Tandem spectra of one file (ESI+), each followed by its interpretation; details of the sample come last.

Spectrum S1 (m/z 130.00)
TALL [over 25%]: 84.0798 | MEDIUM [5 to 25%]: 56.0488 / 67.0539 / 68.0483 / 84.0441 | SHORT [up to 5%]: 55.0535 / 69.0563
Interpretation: Reads as inorganic or metal-containing ion. This scan alone may not settle the call. Confidence 0.78. Retention time: 76 s.

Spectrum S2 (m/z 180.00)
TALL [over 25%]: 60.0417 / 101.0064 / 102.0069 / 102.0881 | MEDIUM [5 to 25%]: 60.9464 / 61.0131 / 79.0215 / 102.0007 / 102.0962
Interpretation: Reads as inorganic or metal-containing ion. This scan alone may not settle the call. Confidence 0.78. Retention time: 76 s.

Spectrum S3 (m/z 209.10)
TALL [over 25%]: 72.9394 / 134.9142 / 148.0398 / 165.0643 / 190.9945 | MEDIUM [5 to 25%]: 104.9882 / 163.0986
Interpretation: Reads as inorganic or metal-containing ion. This scan alone may not settle the call. Confidence 0.78. Retention time: 76 s.

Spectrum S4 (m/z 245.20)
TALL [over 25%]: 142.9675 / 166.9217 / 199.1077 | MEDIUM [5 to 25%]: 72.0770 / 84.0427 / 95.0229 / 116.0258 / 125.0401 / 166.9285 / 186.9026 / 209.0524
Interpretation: Reads as inorganic or metal-containing ion. This scan alone may not settle the call. Confidence 0.78. Retention time: 76 s.

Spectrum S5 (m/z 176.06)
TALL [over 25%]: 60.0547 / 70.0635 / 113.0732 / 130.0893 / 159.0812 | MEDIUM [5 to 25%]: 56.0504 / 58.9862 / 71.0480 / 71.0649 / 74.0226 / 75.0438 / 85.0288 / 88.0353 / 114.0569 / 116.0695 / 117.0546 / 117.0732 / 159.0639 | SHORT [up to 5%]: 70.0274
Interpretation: Reads as inorganic or metal-containing ion. This scan alone may not settle the call. Confidence 0.78. Retention time: 76 s.

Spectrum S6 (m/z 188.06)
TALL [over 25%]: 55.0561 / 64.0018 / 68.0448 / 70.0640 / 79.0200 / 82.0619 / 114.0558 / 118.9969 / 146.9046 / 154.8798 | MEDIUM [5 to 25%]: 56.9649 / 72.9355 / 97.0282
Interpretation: Reads as inorganic or metal-containing ion. This scan alone may not settle the call. Confidence 0.78. Retention time: 76 s.

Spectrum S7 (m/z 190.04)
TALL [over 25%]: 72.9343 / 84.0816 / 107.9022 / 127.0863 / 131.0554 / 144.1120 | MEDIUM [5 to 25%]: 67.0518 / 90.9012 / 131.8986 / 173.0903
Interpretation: Reads as inorganic or metal-containing ion. This scan alone may not settle the call. Confidence 0.78. Retention time: 77 s.

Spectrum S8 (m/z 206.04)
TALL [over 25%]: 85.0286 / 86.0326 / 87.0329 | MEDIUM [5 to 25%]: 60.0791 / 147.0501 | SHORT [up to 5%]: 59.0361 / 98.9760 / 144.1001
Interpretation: Reads as inorganic or metal-containing ion. This scan alone may not settle the call. Confidence 0.78. Retention time: 77 s.

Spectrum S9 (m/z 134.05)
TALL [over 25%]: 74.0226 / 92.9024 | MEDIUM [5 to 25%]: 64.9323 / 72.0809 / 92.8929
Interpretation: Reads as inorganic or metal-containing ion. This scan alone may not settle the call. Confidence 0.78. Retention time: 77 s.

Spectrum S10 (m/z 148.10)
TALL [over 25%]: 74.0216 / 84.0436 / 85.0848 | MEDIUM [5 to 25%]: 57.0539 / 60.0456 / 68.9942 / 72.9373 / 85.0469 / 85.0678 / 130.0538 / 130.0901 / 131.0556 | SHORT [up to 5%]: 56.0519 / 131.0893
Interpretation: Reads as inorganic or metal-containing ion. This scan alone may not settle the call. Confidence 0.78. Retention time: 77 s.

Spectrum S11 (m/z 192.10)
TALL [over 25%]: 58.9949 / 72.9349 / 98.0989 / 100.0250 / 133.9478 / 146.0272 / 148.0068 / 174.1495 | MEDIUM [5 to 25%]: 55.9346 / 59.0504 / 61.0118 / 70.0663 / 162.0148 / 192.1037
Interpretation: Reads as inorganic or metal-containing ion. This scan alone may not settle the call. Confidence 0.78. Retention time: 77 s.

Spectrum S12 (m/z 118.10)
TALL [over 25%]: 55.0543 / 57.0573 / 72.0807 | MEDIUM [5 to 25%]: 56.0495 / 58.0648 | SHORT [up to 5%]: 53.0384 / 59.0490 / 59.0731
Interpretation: Formula: undetermined. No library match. Retention time: 77 s.

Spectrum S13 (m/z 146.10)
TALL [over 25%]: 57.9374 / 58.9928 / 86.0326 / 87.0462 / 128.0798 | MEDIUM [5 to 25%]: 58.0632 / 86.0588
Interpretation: Reads as inorganic or metal-containing ion. This scan alone may not settle the call. Confidence 0.78. Retention time: 77 s.

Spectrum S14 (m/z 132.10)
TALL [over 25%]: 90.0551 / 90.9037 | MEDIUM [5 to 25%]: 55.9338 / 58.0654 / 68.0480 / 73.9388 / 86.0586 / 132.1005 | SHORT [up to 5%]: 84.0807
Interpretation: Formula: undetermined. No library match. Retention time: 77 s.

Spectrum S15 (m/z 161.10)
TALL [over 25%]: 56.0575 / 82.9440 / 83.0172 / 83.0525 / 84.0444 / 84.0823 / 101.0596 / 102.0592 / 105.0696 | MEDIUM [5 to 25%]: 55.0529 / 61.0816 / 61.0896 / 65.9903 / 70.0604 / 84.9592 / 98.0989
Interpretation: Reads as inorganic or metal-containing ion. This scan alone may not settle the call. Confidence 0.78. Retention time: 77 s.

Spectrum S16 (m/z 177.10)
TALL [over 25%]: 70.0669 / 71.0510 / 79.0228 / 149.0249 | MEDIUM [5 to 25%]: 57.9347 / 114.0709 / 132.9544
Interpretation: Reads as inorganic or metal-containing ion. This scan alone may not settle the call. Confidence 0.78. Retention time: 77 s.

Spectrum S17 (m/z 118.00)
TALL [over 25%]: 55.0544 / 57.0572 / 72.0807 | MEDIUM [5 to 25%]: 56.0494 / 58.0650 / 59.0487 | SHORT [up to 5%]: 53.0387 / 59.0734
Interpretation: Reads as inorganic or metal-containing ion. This scan alone may not settle the call. Confidence 0.78. Retention time: 78 s.

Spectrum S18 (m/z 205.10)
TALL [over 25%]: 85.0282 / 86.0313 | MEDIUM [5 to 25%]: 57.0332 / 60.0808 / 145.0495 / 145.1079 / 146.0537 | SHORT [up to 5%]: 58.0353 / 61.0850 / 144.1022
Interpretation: Reads as inorganic or metal-containing ion. This scan alone may not settle the call. Confidence 0.78. Retention time: 78 s.

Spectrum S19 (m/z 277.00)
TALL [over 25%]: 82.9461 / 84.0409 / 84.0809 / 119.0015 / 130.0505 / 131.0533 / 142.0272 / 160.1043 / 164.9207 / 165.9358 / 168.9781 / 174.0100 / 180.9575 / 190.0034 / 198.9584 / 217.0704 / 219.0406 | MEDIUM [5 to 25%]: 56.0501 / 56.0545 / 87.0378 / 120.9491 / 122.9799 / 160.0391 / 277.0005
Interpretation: Reads as inorganic or metal-containing ion. This scan alone may not settle the call. Confidence 0.78. Retention time: 78 s.

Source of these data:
Sample origin: Mus musculus
Mass spectrometer: ABI Sciex 5600 TripleTOF
Study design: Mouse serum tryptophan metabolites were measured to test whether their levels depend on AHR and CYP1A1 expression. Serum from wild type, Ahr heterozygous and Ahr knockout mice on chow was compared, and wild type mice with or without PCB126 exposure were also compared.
Sample metadata: genotype: wild type; material: serum; treatment: PCB126; chromatography: Reversed phase; ACQUITY UPLC BEH C18 (100 x 2.1mm,1.7um)
Project: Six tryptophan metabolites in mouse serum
